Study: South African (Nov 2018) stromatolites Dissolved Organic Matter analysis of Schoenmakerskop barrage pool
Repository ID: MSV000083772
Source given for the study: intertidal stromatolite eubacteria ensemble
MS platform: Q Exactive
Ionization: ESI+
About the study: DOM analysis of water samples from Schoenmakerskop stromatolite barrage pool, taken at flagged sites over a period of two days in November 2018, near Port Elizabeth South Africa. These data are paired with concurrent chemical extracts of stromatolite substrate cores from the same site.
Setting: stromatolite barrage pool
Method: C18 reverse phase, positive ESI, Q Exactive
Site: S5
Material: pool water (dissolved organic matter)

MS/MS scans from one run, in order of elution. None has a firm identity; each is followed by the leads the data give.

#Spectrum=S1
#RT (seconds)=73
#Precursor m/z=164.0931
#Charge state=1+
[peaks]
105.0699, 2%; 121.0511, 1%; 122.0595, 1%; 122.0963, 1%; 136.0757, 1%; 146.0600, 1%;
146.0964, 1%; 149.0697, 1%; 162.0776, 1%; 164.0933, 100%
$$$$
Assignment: Small ions: 162.0776 C7H8N5+, 136.0757 C8H10NO+, 122.0963 C8H12N+, 122.0595 C7H8NO+, 121.0511 C5H5N4+, 105.0699 C8H9+. Possible markers: 136.0757 (tyrosine immonium). Formula: undetermined. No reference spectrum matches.

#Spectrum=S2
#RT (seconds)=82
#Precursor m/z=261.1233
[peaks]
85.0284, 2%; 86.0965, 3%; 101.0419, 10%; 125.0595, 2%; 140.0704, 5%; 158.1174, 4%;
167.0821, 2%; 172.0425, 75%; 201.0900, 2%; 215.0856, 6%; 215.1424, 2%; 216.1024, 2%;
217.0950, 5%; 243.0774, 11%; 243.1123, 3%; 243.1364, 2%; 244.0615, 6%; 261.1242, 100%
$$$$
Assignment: Tentative composition C14H17N2O3+.

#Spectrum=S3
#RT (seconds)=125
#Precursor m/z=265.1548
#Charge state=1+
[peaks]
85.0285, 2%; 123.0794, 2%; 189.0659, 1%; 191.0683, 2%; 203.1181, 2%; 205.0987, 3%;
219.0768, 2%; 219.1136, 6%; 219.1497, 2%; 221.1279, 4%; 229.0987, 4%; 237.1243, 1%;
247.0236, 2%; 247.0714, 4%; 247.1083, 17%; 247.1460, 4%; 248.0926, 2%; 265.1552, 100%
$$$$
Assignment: Tentative composition C14H21N2O3+.
